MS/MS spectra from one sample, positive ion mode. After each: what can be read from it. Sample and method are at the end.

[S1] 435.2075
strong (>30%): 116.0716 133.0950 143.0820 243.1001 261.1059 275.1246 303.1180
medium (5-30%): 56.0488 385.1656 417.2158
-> Best ion formula, uncertain: C17H31N4O9+. RT 8.7 min.
Fragment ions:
  m/z 303.1180 C12H19N2O7+
  m/z 275.1246 C14H17N3O3+•
  m/z 261.1059 C10H17N2O6+
  m/z 243.1001 C15H15O3+
  m/z 56.0488 C3H6N+
Possible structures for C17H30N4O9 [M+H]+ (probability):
  Fradiamine A, CC(=O)N(O)CCCCNC(=O)C(O)(CC(=O)O)CC(=O)NCCCN(O)C(C)=O 31%
  CC(=O)N(O)CCCCNC(=O)CC(O)(CC(=O)NCCCN(O)C(C)=O)C(=O)O (in silico) 3%
  other 66%

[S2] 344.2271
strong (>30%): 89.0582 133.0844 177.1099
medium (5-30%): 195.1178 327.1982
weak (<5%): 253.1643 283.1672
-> Composition C14H34NO8+; not identified further. This scan alone may not settle the call. Much of the strong signal is not assigned to this ion. RT 8.8 min.

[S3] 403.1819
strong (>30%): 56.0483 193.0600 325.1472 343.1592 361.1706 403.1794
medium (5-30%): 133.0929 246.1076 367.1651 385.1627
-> [M+H]+ of C16H26N4O8; a weak lead is CC(=O)N(O)CCCNC(=O)CC1(O)CC(=O)N(CCCN(O)C(C)=O)C1=O or something close to it. RT 8.6 min.
Fragment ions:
  m/z 403.1794 C16H27N4O8+ precursor
  m/z 361.1706 C14H25N4O7+ (loss of C2H2O)
  m/z 343.1592 C14H23N4O6+ (loss of C2H4O2)
  m/z 246.1076 C9H16N3O5+
  m/z 193.0600 C9H9N2O3+
  m/z 56.0483 C3H6N+
Possible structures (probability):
  CC(=O)N(O)CCCNC(=O)CC1(O)CC(=O)N(CCCN(O)C(C)=O)C1=O as [M+H]+ 44%
  Schizokinen, CC(=O)N(O)CCCNC(=O)CC(O)(CC(=O)NCCCN(O)C(C)=O)C(=O)O as [M+H-H2O]+ 28%
  other 28%

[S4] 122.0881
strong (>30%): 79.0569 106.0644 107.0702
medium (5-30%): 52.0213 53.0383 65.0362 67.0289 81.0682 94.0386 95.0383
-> Unassigned. RT 8.6 min.

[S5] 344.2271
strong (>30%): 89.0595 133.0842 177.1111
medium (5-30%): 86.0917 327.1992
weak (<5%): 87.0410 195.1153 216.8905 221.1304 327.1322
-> C14H30O8, seen as [M+NH4]+; assigned to heptaethylene glycol, OCCOCCOCCOCCOCCOCCOCCO. This scan alone may not settle the call. RT 8.8 min.
Fragment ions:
  m/z 327.1992 C14H31O8+ (loss of NH3)
  m/z 177.1111 C8H17O4+ (piece *CCOCCOCCOCCO)
  m/z 89.0595 C4H9O2+ (piece *CCOCCO)
Possible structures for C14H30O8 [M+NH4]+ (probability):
  heptaethylene glycol, OCCOCCOCCOCCOCCOCCOCCO 92%
  other 8%

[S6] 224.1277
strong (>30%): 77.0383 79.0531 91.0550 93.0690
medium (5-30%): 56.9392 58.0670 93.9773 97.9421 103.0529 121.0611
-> Composition C12H18NO3+; not identified further. This scan alone may not settle the call. RT 8.7 min.
Fragment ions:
  m/z 103.0529 C8H7+
  m/z 93.0690 C7H9+
  m/z 79.0531 C6H7+
  m/z 77.0383 C6H5+

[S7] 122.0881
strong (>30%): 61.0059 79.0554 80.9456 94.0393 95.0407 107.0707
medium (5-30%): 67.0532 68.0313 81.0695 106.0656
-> No annotation. RT 8.6 min.

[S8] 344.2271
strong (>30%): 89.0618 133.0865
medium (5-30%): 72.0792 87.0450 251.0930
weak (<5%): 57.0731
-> Composition C14H34NO8+; not identified further. This scan alone may not settle the call. Much of the strong signal is not assigned to this ion. RT 8.8 min.

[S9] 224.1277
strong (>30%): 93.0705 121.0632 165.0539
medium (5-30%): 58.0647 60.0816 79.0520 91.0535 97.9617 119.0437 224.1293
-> Composition C12H18NO3+; not identified further. This scan alone may not settle the call. RT 8.7 min.

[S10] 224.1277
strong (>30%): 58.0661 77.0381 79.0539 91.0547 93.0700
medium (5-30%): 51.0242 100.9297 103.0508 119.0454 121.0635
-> Composition C12H18NO3+; not identified further. This scan alone may not settle the call. RT 8.7 min.
Fragment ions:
  m/z 121.0635 C8H9O+
  m/z 93.0700 C7H9+
  m/z 91.0547 C7H7+
  m/z 79.0539 C6H7+
  m/z 77.0381 C6H5+

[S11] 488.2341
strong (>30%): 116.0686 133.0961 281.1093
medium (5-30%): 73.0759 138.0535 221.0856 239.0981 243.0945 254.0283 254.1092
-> Low-mass fragments fit 133.0961 C5H13N2O2+, 73.0759 C3H9N2+. RT 8.7 min.

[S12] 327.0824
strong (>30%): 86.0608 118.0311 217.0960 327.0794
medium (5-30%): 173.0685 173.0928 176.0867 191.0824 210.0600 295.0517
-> Unassigned. RT 8.7 min.

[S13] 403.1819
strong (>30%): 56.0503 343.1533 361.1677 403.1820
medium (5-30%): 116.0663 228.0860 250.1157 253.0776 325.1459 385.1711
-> Composition C16H27N4O8+; not identified further. This scan alone may not settle the call. RT 8.7 min.

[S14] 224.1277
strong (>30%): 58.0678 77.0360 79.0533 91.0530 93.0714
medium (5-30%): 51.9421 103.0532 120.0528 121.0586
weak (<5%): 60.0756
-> Composition C12H18NO3+; not identified further. This scan alone may not settle the call. RT 8.7 min.

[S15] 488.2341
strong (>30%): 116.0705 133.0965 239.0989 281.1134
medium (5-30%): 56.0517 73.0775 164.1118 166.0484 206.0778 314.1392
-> Low-mass fragments fit 133.0965 C5H13N2O2+, 116.0705 C5H10NO2+. RT 8.7 min.

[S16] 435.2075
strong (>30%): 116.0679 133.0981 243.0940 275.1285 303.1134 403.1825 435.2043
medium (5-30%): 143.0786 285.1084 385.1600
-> Best ion formula, uncertain: C17H31N4O9+. RT 8.6 min.

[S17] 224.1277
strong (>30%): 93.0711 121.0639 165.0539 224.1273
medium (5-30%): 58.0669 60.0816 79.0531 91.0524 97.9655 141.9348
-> Composition C12H18NO3+; not identified further. This scan alone may not settle the call. RT 8.7 min.

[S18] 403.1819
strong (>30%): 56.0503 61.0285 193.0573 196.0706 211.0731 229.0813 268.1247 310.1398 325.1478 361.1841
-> [M+H]+ of C16H26N4O8; a weak lead is CC(=O)N(O)CCCNC(=O)CC1(O)CC(=O)N(CCCN(O)C(C)=O)C1=O or something close to it. This scan alone may not settle the call. RT 8.7 min.
Fragment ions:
  m/z 361.1841 C15H27N3O7+•
  m/z 325.1478 C14H21N4O5+ (loss of C2H6O3)
  m/z 229.0813 C9H13N2O5+
  m/z 211.0731 C12H9N3O+•
  m/z 196.0706 C8H10N3O3+
  m/z 61.0285 C2H5O2+
Possible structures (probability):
  CC(=O)N(O)CCCNC(=O)CC1(O)CC(=O)N(CCCN(O)C(C)=O)C1=O as [M+H]+ 39%
  Schizokinen, CC(=O)N(O)CCCNC(=O)CC(O)(CC(=O)NCCCN(O)C(C)=O)C(=O)O as [M+H-H2O]+ 25%
  other 36%

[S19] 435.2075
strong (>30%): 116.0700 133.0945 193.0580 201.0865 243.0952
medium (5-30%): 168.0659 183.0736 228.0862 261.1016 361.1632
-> C17H31N4O9+; most likely C17H30N4O9 as [M+H]+. No structure assigned. Likely class: Fatty Acyls. RT 8.7 min.
Fragment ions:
  m/z 261.1016 C5H17N4O8+
  m/z 243.0952 C10H15N2O5+
  m/z 228.0862 C10H14NO5+
  m/z 201.0865 C8H13N2O4+
  m/z 116.0700 C5H10NO2+
Possible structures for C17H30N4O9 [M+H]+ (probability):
  COC(=O)C(O)(CC(=O)NCCCN(O)C(C)=O)CC(=O)NCCCN(O)C(C)=O (in silico) 11%
  Fradiamine A, CC(=O)N(O)CCCCNC(=O)C(O)(CC(=O)O)CC(=O)NCCCN(O)C(C)=O 7%
  other 82%

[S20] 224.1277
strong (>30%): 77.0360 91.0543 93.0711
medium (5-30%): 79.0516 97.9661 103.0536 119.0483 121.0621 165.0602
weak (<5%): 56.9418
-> Composition C12H18NO3+; not identified further. This scan alone may not settle the call. RT 8.7 min.

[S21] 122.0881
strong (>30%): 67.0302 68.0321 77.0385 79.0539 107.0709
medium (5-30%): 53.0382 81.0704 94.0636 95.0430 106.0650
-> Unknown. RT 8.6 min.

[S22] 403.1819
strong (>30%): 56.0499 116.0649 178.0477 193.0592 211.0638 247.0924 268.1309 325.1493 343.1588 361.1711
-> C16H27N4O8+; most likely C16H26N4O8 as [M+H]+. No structure assigned. RT 8.7 min.
Fragment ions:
  m/z 343.1588 C14H23N4O6+ (loss of C2H4O2)
  m/z 325.1493 C14H21N4O5+ (loss of C2H6O3)
  m/z 268.1309 C15H16N4O+•
  m/z 247.0924 C9H15N2O6+
  m/z 193.0592 C9H9N2O3+
  m/z 178.0477 C7H6N4O2+•
  m/z 56.0499 C3H6N+
Possible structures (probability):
  CC(=O)N(O)CCCNC(=O)CC1(O)CC(=O)N(CCCN(O)C(C)=O)C1=O as [M+H]+ 38%
  Schizokinen, CC(=O)N(O)CCCNC(=O)CC(O)(CC(=O)NCCCN(O)C(C)=O)C(=O)O as [M+H-H2O]+ 19%
  other 43%

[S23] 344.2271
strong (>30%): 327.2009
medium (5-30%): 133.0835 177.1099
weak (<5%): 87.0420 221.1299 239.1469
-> [M+NH4]+ of C14H30O8, probably heptaethylene glycol, OCCOCCOCCOCCOCCOCCOCCO. This scan alone may not settle the call. RT 8.8 min.
Fragment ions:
  m/z 327.2009 C14H31O8+ (loss of NH3)
Possible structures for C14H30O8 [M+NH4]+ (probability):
  heptaethylene glycol, OCCOCCOCCOCCOCCOCCOCCO 89%
  other 11%

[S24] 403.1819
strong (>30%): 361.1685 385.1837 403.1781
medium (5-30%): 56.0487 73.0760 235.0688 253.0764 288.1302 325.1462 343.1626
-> Best ion formula, uncertain: C16H27N4O8+. RT 8.7 min.
Fragment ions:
  m/z 403.1781 C16H27N4O8+ precursor
  m/z 361.1685 C14H25N4O7+ (loss of C2H2O)
  m/z 288.1302 C12H20N2O6+•
  m/z 253.0764 C6H13N4O7+
  m/z 73.0760 C3H9N2+
  m/z 56.0487 C3H6N+
Possible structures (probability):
  CC(=O)N(O)CCCNC(=O)CC1(O)CC(=O)N(CCCN(O)C(C)=O)C1=O as [M+H]+ 38%
  Schizokinen, CC(=O)N(O)CCCNC(=O)CC(O)(CC(=O)NCCCN(O)C(C)=O)C(=O)O as [M+H-H2O]+ 12%
  other 50%

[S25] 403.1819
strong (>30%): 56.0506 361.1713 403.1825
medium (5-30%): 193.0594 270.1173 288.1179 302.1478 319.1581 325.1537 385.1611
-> C16H27N4O8+; most likely C16H26N4O8 as [M+H]+. No structure assigned. RT 8.8 min.

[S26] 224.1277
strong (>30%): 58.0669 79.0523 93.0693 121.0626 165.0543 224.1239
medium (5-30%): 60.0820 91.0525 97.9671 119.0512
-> Composition C12H18NO3+; not identified further. This scan alone may not settle the call. RT 8.7 min.
Fragment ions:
  m/z 165.0543 C9H9O3+ (loss of C3H9N)
  m/z 93.0693 C7H9+

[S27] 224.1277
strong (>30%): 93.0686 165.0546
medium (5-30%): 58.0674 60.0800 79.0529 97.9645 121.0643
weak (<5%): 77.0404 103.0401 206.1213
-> Composition C12H18NO3+; not identified further. This scan alone may not settle the call. RT 8.7 min.
Fragment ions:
  m/z 165.0546 C9H9O3+ (loss of C3H9N)
  m/z 121.0643 C8H9O+
  m/z 93.0686 C7H9+
  m/z 79.0529 C6H7+
  m/z 60.0800 C3H10N+

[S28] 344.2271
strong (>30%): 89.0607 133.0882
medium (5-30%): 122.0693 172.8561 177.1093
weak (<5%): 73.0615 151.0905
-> Composition C14H34NO8+; not identified further. This scan alone may not settle the call. RT 8.7 min.

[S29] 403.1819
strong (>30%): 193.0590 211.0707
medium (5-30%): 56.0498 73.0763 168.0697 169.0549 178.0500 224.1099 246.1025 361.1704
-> [M+H]+ of C16H26N4O8; a weak lead is CC(=O)N(O)CCCNC(=O)CC1(O)CC(=O)N(CCCN(O)C(C)=O)C1=O or something close to it. This scan alone may not settle the call. RT 8.6 min.
Fragment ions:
  m/z 361.1704 C14H25N4O7+ (loss of C2H2O)
  m/z 211.0707 C9H11N2O4+
  m/z 193.0590 C9H9N2O3+
  m/z 73.0763 C3H9N2+
  m/z 56.0498 C3H6N+
Possible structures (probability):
  CC(=O)N(O)CCCNC(=O)CC1(O)CC(=O)N(CCCN(O)C(C)=O)C1=O as [M+H]+ 39%
  Schizokinen, CC(=O)N(O)CCCNC(=O)CC(O)(CC(=O)NCCCN(O)C(C)=O)C(=O)O as [M+H-H2O]+ 25%
  other 36%

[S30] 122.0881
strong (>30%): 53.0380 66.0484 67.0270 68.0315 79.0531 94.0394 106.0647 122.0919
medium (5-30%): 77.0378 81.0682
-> Unknown. RT 8.6 min.

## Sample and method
Instrument: 6530A Q-TOF LC/MS
Preparation in this study: Standards analysed by LC-MS/MS on an Agilent 6530A Q-TOF with collision energies of 10, 20 and 30 eV.
Run details: run type: standard
Title: Schizokinen and its analogues - MS2 - molecular networking
